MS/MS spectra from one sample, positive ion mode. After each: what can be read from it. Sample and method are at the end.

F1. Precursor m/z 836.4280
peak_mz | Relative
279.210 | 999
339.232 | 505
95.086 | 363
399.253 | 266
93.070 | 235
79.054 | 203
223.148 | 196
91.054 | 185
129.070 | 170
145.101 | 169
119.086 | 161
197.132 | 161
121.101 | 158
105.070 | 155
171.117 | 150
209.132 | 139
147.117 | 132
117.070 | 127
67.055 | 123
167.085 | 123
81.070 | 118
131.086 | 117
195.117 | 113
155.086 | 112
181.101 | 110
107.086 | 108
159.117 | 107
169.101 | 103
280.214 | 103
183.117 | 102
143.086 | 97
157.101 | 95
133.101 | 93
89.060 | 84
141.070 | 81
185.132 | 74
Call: Low-mass fragments fit 171.117 C13H15+, 169.101 C13H13+, 159.117 C12H15+, 157.101 C12H13+, 155.086 C12H11+, 147.117 C11H15+, 145.101 C11H13+, 143.086 C11H11+, 141.070 C11H9+, 131.086 C10H11+, 129.070 C10H9+, 121.101 C9H13+, 119.086 C9H11+, 117.070 C9H9+, 107.086 C8H11+, 105.070 C8H9+, 95.086 C7H11+, 93.070 C7H9+, 91.054 C7H7+, 89.060 C4H9O2+, 81.070 C6H9+, 79.054 C6H7+, 67.055 C5H7+. Possible markers: 91.054 (benzyl or tropylium). Observed at 6.3 min.

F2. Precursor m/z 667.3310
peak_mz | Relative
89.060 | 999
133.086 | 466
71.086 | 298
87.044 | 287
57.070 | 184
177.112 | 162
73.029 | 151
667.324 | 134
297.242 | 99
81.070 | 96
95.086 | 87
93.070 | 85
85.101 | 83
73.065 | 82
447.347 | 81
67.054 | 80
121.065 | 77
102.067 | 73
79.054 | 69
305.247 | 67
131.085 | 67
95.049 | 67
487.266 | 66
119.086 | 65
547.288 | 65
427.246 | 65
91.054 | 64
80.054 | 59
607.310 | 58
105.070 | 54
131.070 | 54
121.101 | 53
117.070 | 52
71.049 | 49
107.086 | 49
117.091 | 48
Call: Ranked ion formulas (unconfirmed): C34H51O13+ (score 0.34, explains 100%). Low-mass fragments fit 131.085 C10H11+, 131.070 C6H11O3+, 121.101 C9H13+, 121.065 C8H9O+, 119.086 C9H11+, 117.070 C9H9+, 105.070 C8H9+, 95.086 C7H11+, 95.049 C6H7O+, 93.070 C7H9+, 91.054 C7H7+, 89.060 C4H9O2+, 87.044 C4H7O2+, 85.101 C6H13+, 81.070 C6H9+, 79.054 C6H7+, 73.065 C4H9O+, 73.029 C3H5O2+, 71.086 C5H11+, 67.054 C5H7+, 57.070 C4H9+. Possible markers: 89.060 (polyethylene glycol unit). Observed at 6.4 min.

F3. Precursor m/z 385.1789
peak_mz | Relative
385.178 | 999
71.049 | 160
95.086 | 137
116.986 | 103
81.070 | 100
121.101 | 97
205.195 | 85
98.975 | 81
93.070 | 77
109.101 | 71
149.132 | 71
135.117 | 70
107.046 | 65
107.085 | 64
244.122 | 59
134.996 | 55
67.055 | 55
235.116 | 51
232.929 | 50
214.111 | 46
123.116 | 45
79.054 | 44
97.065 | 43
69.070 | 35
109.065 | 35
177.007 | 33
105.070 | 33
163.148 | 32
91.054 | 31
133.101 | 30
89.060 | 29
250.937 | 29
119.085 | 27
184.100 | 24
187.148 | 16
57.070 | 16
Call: Best ion formula, uncertain: C21H30KO4+. (p = 0.72). Observed at 6.4 min.
Peak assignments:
57.070 C4H9+
67.055 C5H7+
69.070 C5H9+
71.049 C4H7O+
79.054 C6H7+
81.070 C6H9+
91.054 C7H7+
93.070 C7H9+
95.086 C7H11+
97.065 C6H9O+
105.070 C8H9+
107.085 C8H11+
109.065 C7H9O+
109.101 C8H13+
119.085 C9H11+
121.101 C9H13+
123.116 C9H15+
135.117 C10H15+
149.132 C11H17+
163.148 C12H19+
187.148 C14H19+
205.195 C15H25+
214.111 C13H19K+•
244.122 C14H21KO+•
385.178 C21H30KO4+ precursor

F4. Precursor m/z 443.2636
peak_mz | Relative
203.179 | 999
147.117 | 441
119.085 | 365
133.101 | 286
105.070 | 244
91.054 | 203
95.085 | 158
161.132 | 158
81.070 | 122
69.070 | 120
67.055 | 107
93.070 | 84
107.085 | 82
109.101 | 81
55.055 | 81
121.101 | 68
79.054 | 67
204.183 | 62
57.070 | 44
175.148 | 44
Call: Ion C23H39O8+, likely [M+H]+ of C23H38O8; structure open. (p = 0.78). Observed at 6.4 min.
Peak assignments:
55.055 C4H7+
57.070 C4H9+
67.055 C5H7+
69.070 C5H9+
79.054 C6H7+
81.070 C6H9+
91.054 C7H7+
93.070 C7H9+
95.085 C7H11+
105.070 C8H9+
107.085 C8H11+
109.101 C8H13+
119.085 C9H11+
121.101 C9H13+
147.117 C11H15+
161.132 C12H17+
175.148 C13H19+
203.179 C15H23+
Possible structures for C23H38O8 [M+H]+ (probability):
Cochliobolin E, CC(=O)OCC1C2C(COC3OC(CO)C(O)C(O)C3O)=C(C)C1(C)CCC2C(C)C, p=0.20
none of these, p=0.80

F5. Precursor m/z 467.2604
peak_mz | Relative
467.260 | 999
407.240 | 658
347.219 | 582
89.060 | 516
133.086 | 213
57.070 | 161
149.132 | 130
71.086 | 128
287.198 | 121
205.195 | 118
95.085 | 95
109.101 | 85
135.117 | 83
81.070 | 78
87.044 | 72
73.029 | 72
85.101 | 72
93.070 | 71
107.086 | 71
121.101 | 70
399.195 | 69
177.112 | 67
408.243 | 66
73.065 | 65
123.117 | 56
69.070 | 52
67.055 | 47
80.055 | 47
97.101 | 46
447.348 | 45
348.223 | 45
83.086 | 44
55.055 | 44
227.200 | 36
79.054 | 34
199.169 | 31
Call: Ion C23H40NaO8+, likely [M+Na]+ of C23H40O8; structure open. (p = 0.75). Observed at 6.4 min.
Peak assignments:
55.055 C4H7+
57.070 C4H9+
67.055 C5H7+
69.070 C5H9+
71.086 C5H11+
73.029 C3H5O2+
73.065 C4H9O+
79.054 C6H7+
81.070 C6H9+
83.086 C6H11+
85.101 C6H13+
87.044 C4H7O2+
89.060 C4H9O2+
93.070 C7H9+
95.085 C7H11+
97.101 C7H13+
107.086 C8H11+
109.101 C8H13+
121.101 C9H13+
123.117 C9H15+
135.117 C10H15+
149.132 C11H17+
177.112 C8H17O4+
199.169 C12H23O2+
205.195 C15H25+
227.200 C14H27O2+
287.198 C17H28NaO2+
347.219 C19H32NaO4+
407.240 C21H36NaO6+ (loss of C2H4O2)
467.260 C23H40NaO8+ precursor

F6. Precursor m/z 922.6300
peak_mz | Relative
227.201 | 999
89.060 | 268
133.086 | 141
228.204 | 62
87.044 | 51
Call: [M+NH4]+ of C44H88O18; a weak lead is CCCCCCCCCCCC(=O)OCCOCCOCCOCCOCCOCCOCCOCCOCCOCCOCCOCCOCCOCCOCCOCCO or something close to it. Likely class: Fatty Acyls. (p = 0.53). Observed at 6.5 min.
Peak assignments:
87.044 C4H7O2+
89.060 C4H9O2+
227.201 C14H27O2+
Possible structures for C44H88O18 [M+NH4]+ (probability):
CCCCCCCCCCCC(=O)OCCOCCOCCOCCOCCOCCOCCOCCOCCOCCOCCOCCOCCOCCOCCOCCO, p=0.53
none of these, p=0.47

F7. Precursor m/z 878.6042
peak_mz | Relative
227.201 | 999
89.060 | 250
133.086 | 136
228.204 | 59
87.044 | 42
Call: [M+NH4]+ of C42H84O17; probably CCCCCCCCCCCC(=O)OCCOCCOCCOCCOCCOCCOCCOCCOCCOCCOCCOCCOCCOCCOCCO or a near isomer. Likely class: Fatty Acyls. (p = 0.75). Observed at 6.5 min.
Peak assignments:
87.044 C4H7O2+
89.060 C4H9O2+
227.201 C14H27O2+
Possible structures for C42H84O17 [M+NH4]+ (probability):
CCCCCCCCCCCC(=O)OCCOCCOCCOCCOCCOCCOCCOCCOCCOCCOCCOCCOCCOCCOCCO, p=0.75
none of these, p=0.25

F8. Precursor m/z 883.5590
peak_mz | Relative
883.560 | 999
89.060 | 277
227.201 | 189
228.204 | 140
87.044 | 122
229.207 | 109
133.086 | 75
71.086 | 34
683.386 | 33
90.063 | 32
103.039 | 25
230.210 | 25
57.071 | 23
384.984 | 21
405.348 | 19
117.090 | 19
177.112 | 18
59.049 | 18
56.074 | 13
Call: [M+Na]+ of C42H84O17; a weak lead is CCCCCCCCCCCC(=O)OCCOCCOCCOCCOCCOCCOCCOCCOCCOCCOCCOCCOCCOCCOCCO or something close to it. (p = 0.69). Observed at 6.5 min.
Peak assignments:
57.071 C4H9+
59.049 C3H7O+
71.086 C5H11+
87.044 C4H7O2+
89.060 C4H9O2+
103.039 C4H7O3+
117.090 C6H13O2+
177.112 C8H17O4+
227.201 C14H27O2+
883.560 C42H84NaO17+ precursor
Possible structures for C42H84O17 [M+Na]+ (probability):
CCCCCCCCCCCC(=O)OCCOCCOCCOCCOCCOCCOCCOCCOCCOCCOCCOCCOCCOCCOCCO, p=0.69
none of these, p=0.31

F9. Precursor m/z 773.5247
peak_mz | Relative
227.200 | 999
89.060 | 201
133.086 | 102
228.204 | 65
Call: [M+H]+ of C38H76O15; probably CCCCCCCCCCCC(=O)OCCOCCOCCOCCOCCOCCOCCOCCOCCOCCOCCOCCOCCO or a near isomer. Likely class: Fatty Acyls. (p = 0.73). Observed at 6.5 min.
Peak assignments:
89.060 C4H9O2+
227.200 C14H27O2+
Possible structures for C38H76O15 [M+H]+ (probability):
CCCCCCCCCCCC(=O)OCCOCCOCCOCCOCCOCCOCCOCCOCCOCCOCCOCCOCCO, p=0.73
none of these, p=0.27

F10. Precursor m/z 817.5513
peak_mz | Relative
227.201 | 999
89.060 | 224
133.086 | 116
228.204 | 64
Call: [M+H]+ of C40H80O16; a weak lead is CCCCCCCCCCCC(=O)OCCOCCOCCOCCOCCOCCOCCOCCOCCOCCOCCOCCOCCOCCO or something close to it. (p = 0.66). Observed at 6.5 min.
Peak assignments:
89.060 C4H9O2+
227.201 C14H27O2+
Possible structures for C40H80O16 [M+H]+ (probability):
CCCCCCCCCCCC(=O)OCCOCCOCCOCCOCCOCCOCCOCCOCCOCCOCCOCCOCCOCCO, p=0.66
none of these, p=0.34

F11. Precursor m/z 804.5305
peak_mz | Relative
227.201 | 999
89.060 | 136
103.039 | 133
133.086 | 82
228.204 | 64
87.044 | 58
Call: [M+NH4]+ of C38H74O16; a weak lead is CCCCCCCCCCCC(=O)OCCOCCOCCOCCOCCOCCOCCOCCOCCOCCOCCOCCOCC(=O)O or something close to it. Likely class: Carboxylic acids and derivatives. (p = 0.64). Observed at 6.6 min.
Peak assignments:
87.044 C4H7O2+
89.060 C4H9O2+
103.039 C4H7O3+
227.201 C14H27O2+
Possible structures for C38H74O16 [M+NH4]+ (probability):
CCCCCCCCCCCC(=O)OCCOCCOCCOCCOCCOCCOCCOCCOCCOCCOCCOCCOCC(=O)O, p=0.64
none of these, p=0.36

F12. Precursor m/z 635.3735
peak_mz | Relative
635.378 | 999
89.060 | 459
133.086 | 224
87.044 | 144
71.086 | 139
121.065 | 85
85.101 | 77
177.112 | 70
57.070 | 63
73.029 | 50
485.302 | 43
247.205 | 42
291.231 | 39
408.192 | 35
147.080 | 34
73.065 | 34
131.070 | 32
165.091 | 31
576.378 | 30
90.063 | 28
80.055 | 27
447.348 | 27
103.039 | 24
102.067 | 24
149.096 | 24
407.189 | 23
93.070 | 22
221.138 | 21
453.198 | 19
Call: Low-mass fragments fit 165.091 C10H13O2+, 149.096 C10H13O+, 131.070 C6H11O3+, 121.065 C8H9O+, 103.039 C4H7O3+, 89.060 C4H9O2+, 87.044 C4H7O2+, 85.101 C6H13+, 73.065 C4H9O+, 73.029 C3H5O2+, 71.086 C5H11+, 57.070 C4H9+. Possible markers: 89.060 (polyethylene glycol unit). Observed at 6.6 min.

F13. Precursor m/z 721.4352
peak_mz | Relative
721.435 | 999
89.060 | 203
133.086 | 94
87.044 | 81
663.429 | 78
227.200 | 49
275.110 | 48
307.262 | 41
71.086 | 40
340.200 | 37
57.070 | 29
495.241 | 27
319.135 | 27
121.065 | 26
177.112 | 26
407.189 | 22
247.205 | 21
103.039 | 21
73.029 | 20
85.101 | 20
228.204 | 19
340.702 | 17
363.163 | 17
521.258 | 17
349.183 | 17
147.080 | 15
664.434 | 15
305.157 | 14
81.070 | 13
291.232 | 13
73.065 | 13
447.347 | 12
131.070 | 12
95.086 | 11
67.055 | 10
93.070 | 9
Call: [M+Na]+ of C34H66O14; probably CCCCCCCCCCCC(=O)OCCOCCOCCOCCOCCOCCOCCOCCOCCOCCOCC(=O)O or a near isomer. (p = 0.71). Observed at 6.6 min.
Peak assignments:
57.070 C4H9+
67.055 C5H7+
71.086 C5H11+
73.029 C3H5O2+
73.065 C4H9O+
81.070 C6H9+
85.101 C6H13+
87.044 C4H7O2+
89.060 C4H9O2+
93.070 C7H9+
95.086 C7H11+
103.039 C4H7O3+
121.065 C8H9O+
131.070 C6H11O3+
147.080 C10H11O+
177.112 C8H17O4+
227.200 C14H27O2+
247.205 C17H27O+
275.110 C10H20NaO7+
291.232 C19H31O2+
305.157 C12H26NaO7+
307.262 C18H36NaO2+
349.183 C14H30NaO8+
363.163 C14H28NaO9+
407.189 C16H32NaO10+
495.241 C20H40NaO12+
521.258 C22H42NaO12+
663.429 C32H64NaO12+ (loss of C2H2O2)
721.435 C34H66NaO14+ precursor
Possible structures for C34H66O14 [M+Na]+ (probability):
CCCCCCCCCCCC(=O)OCCOCCOCCOCCOCCOCCOCCOCCOCCOCCOCC(=O)O, p=0.71
none of these, p=0.29

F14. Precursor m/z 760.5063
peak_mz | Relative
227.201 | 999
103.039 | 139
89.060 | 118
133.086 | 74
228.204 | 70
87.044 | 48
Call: [M+NH4]+ of C36H70O15; a weak lead is CCCCCCCCCCCC(=O)OCCOCCOCCOCCOCCOCCOCCOCCOCCOCCOCCOCC(=O)O or something close to it. Likely class: Carboxylic acids and derivatives. (p = 0.67). Observed at 6.6 min.
Peak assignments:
87.044 C4H7O2+
89.060 C4H9O2+
103.039 C4H7O3+
227.201 C14H27O2+
Possible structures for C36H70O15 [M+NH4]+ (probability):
CCCCCCCCCCCC(=O)OCCOCCOCCOCCOCCOCCOCCOCCOCCOCCOCCOCC(=O)O, p=0.67
none of these, p=0.33

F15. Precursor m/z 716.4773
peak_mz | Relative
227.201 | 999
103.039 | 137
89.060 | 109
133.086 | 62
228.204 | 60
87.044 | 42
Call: [M+NH4]+ of C34H66O14; a weak lead is CCCCCCCCCCCC(=O)OCCOCCOCCOCCOCCOCCOCCOCCOCCOCCOCC(=O)O or something close to it. Likely class: Carboxylic acids and derivatives. (p = 0.64). Observed at 6.6 min.
Peak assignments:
87.044 C4H7O2+
89.060 C4H9O2+
103.039 C4H7O3+
227.201 C14H27O2+
Possible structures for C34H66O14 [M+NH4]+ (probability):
CCCCCCCCCCCC(=O)OCCOCCOCCOCCOCCOCCOCCOCCOCCOCCOCC(=O)O, p=0.64
none of these, p=0.36

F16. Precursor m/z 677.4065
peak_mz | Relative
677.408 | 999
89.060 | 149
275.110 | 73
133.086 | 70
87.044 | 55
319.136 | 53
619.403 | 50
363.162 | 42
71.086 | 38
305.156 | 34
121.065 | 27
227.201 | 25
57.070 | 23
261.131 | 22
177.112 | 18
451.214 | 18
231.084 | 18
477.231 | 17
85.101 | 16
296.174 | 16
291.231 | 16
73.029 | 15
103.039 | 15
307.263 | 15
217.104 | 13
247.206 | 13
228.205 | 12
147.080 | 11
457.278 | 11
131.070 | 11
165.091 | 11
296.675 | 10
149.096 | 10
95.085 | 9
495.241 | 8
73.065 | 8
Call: [M+Na]+ of C32H62O13; a weak lead is CCCCCCCCCCCC(=O)OCCOCCOCCOCCOCCOCCOCCOCCOCCOCC(=O)O or something close to it. (p = 0.65). Observed at 6.6 min.
Peak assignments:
57.070 C4H9+
71.086 C5H11+
73.029 C3H5O2+
73.065 C4H9O+
85.101 C6H13+
87.044 C4H7O2+
89.060 C4H9O2+
95.085 C7H11+
103.039 C4H7O3+
121.065 C8H9O+
131.070 C6H11O3+
147.080 C10H11O+
149.096 C10H13O+
165.091 C10H13O2+
177.112 C8H17O4+
217.104 C8H18NaO5+
227.201 C14H27O2+
231.084 C8H16NaO6+
247.206 C17H27O+
261.131 C10H22NaO6+
275.110 C10H20NaO7+
291.231 C19H31O2+
307.263 C20H35O2+
319.136 C12H24NaO8+
363.162 C14H28NaO9+
451.214 C18H36NaO11+
457.278 C22H42NaO8+
477.231 C20H38NaO11+
495.241 C20H40NaO12+
619.403 C30H60NaO11+ (loss of C2H2O2)
677.408 C32H62NaO13+ precursor
Possible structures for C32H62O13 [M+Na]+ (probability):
CCCCCCCCCCCC(=O)OCCOCCOCCOCCOCCOCCOCCOCCOCCOCC(=O)O, p=0.65
none of these, p=0.35

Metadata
Organism or sample type: Homo sapiens
Mass spectrometer: Q Exactive
Study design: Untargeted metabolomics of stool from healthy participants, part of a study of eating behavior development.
Extract: ethanol-water (9:1)
Method: C18 RP-UHPLC, Q Exactive, positive mode
Clinical group: healthy
Material: stool
Dataset: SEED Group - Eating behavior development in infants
